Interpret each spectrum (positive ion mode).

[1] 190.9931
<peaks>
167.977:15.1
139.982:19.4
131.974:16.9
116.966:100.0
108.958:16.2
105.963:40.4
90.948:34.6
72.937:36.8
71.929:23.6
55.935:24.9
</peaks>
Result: Likely inorganic or metal-containing ion. (p = 0.80). Eluted at 1965 s.

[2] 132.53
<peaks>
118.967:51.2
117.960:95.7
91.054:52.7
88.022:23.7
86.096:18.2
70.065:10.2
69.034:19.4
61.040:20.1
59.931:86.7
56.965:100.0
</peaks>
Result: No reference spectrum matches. No confident formula. Eluted at 1912 s.

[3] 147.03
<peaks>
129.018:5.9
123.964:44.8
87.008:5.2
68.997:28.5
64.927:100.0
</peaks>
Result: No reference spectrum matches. No confident formula. By mass alone: 129.018 C5H5O4+, 87.008 C3H3O3+. Eluted at 1943 s.

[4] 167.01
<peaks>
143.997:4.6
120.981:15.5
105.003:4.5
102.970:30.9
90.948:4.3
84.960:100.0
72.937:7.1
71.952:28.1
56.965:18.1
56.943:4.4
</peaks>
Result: Likely inorganic or metal-containing ion. (p = 0.80). Eluted at 1984 s.

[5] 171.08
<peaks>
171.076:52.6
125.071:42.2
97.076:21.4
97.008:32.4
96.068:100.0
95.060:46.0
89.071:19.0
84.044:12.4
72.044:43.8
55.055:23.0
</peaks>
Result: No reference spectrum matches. No confident formula. By mass alone: 55.055 C4H7+. Eluted at 1908 s.

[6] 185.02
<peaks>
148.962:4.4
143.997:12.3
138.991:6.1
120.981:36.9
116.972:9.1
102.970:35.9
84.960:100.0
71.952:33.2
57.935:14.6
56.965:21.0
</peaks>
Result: Likely inorganic or metal-containing ion. (p = 0.80). Eluted at 1935 s.

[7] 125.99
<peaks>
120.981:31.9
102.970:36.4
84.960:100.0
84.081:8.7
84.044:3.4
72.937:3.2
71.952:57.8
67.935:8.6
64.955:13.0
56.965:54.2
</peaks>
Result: Likely inorganic or metal-containing ion. (p = 0.80). Eluted at 1985 s.

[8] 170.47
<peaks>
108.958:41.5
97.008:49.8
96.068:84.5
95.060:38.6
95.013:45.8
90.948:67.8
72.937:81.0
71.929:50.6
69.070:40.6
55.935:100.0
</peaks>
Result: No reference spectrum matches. No confident formula. Eluted at 1906 s.

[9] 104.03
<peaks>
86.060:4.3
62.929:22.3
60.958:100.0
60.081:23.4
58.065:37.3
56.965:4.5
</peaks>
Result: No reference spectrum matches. No confident formula. Eluted at 1920 s.

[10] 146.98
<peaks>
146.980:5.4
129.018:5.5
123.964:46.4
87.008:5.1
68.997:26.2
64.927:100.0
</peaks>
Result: Likely inorganic or metal-containing ion. (p = 0.80). Eluted at 1945 s.

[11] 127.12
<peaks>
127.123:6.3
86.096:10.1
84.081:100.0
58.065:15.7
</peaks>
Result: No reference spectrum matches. No confident formula. Eluted at 1915 s.

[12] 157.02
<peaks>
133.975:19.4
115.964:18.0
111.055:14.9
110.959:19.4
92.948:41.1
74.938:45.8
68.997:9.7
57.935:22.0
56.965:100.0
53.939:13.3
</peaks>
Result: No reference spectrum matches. No confident formula. Eluted at 1976 s.

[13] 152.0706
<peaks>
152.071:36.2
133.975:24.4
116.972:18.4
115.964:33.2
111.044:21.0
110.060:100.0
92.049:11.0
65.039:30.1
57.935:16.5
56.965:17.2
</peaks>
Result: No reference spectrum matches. No confident formula. By mass alone: 111.044 C6H7O2+, 110.060 C6H8NO+, 92.049 C6H6N+, 65.039 C5H5+. Eluted at 1969 s.

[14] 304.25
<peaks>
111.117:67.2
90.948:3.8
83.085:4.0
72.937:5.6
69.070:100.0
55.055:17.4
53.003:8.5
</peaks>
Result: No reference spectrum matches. No confident formula. By mass alone: 111.117 C8H15+, 69.070 C5H9+, 55.055 C4H7+. Eluted at 1942 s.

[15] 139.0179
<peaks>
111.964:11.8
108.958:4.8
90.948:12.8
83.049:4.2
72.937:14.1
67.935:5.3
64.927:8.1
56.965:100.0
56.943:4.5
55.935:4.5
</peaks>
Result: Likely inorganic or metal-containing ion. (p = 0.80). Eluted at 1980 s.

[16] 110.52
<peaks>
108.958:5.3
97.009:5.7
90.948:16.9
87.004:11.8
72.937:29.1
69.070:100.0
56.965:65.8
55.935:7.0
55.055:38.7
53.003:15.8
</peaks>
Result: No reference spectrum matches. No confident formula. Eluted at 1924 s.

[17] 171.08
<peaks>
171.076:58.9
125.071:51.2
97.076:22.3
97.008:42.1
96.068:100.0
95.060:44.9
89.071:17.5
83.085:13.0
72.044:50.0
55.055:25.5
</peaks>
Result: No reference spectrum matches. No confident formula. By mass alone: 55.055 C4H7+. Eluted at 1959 s.

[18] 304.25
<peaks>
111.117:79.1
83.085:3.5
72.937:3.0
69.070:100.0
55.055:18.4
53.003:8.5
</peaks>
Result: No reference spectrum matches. No confident formula. By mass alone: 111.117 C8H15+, 69.070 C5H9+, 55.055 C4H7+. Eluted at 1907 s.

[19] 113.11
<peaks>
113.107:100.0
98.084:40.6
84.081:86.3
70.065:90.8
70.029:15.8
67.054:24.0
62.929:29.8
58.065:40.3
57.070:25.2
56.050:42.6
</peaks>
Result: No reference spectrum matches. No confident formula. Eluted at 1908 s.

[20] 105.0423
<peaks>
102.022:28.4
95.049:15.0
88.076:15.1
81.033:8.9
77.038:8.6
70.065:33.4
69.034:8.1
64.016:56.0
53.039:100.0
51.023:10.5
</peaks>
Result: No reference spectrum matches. No confident formula. By mass alone: 53.039 C4H5+, 51.023 C4H3+. Eluted at 1988 s.

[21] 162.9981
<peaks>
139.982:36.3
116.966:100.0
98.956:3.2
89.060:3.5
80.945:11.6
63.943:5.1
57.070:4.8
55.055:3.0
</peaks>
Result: Likely inorganic or metal-containing ion. (p = 0.80). Eluted at 1921 s.

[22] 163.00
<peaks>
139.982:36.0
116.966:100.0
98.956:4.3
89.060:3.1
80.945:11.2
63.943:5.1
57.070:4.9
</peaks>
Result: Likely inorganic or metal-containing ion. (p = 0.80). Eluted at 1976 s.

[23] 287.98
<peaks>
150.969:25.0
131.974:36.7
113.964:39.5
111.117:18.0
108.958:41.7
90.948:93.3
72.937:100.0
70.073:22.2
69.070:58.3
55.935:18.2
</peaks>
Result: Likely inorganic or metal-containing ion. (p = 0.65). Eluted at 1984 s.

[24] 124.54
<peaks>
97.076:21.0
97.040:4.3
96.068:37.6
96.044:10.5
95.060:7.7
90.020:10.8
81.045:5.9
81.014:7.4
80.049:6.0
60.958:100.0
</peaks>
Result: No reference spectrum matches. No confident formula. Eluted at 1919 s.

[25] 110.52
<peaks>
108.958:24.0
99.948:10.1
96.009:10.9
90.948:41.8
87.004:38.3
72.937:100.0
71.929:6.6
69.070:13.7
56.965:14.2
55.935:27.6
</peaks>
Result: Likely inorganic or metal-containing ion. (p = 0.80). Eluted at 1981 s.

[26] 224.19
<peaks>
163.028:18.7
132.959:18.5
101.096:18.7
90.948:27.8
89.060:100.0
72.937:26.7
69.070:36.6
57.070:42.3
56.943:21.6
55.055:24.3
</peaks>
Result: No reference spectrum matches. No confident formula. Eluted at 1902 s.

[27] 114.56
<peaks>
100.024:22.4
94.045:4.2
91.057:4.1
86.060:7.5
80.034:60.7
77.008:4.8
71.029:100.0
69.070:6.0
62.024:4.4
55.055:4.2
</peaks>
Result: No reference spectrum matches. No confident formula. Eluted at 1974 s.

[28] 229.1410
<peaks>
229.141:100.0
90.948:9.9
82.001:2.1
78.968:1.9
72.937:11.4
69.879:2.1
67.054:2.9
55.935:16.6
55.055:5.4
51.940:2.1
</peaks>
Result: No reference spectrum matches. No confident formula. Eluted at 1940 s.

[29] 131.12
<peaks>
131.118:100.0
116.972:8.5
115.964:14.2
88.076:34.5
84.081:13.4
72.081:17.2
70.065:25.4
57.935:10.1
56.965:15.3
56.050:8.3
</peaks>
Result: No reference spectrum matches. No confident formula. By mass alone: 56.050 C3H6N+. Eluted at 1917 s.

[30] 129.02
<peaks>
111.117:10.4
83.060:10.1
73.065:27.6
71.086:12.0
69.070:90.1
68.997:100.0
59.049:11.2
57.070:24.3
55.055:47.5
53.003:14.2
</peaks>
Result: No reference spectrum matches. No confident formula. Eluted at 1943 s.

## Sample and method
Acquired on: Q Exactive
Material: metabolite standard mixture 2 (amino acids, organic acids, sugars, lactones, carnitine, choline)
Method: MS/MS fragmentation, positive mode
Run type: standard
Data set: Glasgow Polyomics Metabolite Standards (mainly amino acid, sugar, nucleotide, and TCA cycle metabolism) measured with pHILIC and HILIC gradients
